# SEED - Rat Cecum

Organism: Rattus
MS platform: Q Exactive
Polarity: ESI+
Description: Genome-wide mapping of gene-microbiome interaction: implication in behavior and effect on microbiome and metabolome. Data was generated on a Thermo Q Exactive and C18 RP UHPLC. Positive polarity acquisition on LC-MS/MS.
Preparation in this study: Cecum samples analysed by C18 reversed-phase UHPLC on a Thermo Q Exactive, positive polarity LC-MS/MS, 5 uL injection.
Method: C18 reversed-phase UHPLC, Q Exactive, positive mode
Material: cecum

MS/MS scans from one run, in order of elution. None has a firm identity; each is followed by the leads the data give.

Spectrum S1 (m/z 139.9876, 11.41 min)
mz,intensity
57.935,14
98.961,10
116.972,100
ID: Likely inorganic or metal-containing ion. Estimated probability 0.80.

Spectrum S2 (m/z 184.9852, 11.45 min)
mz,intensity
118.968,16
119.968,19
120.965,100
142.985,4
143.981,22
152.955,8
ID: Likely inorganic or metal-containing ion. Estimated probability 0.80.

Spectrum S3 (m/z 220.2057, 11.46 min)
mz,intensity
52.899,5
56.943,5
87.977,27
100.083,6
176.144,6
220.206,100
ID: Tentative composition C15H26N+. A better scan would help confirm this.

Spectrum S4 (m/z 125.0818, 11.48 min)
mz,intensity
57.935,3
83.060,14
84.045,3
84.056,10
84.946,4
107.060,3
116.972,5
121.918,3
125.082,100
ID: Tentative composition C5H9N4+. Estimated probability 0.88.
Peak formulas, by exact mass: 83.060 C4H7N2+; 84.056 C3H6N3+; 125.082 C5H9N4+ precursor

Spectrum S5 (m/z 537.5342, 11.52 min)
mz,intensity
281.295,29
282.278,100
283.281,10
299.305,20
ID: [M+H]+ of C34H68N2O2; a weak lead is N-[2-(hexadecanoylamino)ethyl]hexadecanamide, CCCCCCCCCCCCCCCC(=O)NCCNC(=O)CCCCCCCCCCCCCCC or something close to it. Estimated probability 0.68.
Structure candidates for C34H68N2O2 [M+H]+, most likely first: N-[2-(hexadecanoylamino)ethyl]hexadecanamide, CCCCCCCCCCCCCCCC(=O)NCCNC(=O)CCCCCCCCCCCCCCC, p=0.68; other, p=0.32
Peak formulas, by exact mass: 281.295 C18H37N2+; 282.278 C18H36NO+; 299.305 C18H39N2O+

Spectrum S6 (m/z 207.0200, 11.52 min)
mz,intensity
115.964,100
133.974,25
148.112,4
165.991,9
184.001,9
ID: Likely inorganic or metal-containing ion. A better scan would help confirm this. Estimated probability 0.78.

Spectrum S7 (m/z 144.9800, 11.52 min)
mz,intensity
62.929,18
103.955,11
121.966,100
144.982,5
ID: Likely inorganic or metal-containing ion. A better scan would help confirm this. Estimated probability 0.77.

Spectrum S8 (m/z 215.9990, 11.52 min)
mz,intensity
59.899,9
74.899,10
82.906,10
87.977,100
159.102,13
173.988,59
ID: Neutral losses: C2H2O to 173.988.
